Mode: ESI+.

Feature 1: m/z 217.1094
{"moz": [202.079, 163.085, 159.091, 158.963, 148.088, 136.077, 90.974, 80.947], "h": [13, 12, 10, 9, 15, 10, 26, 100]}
Reads as inorganic or metal-containing ion. A better scan would help confirm this. It comes off at 538 s.

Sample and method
Mass spectrometer: impact
Sample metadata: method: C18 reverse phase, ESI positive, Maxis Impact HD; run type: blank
Dataset: Malawi Legume Study
Keywords: Stool, metabolomics
Accession: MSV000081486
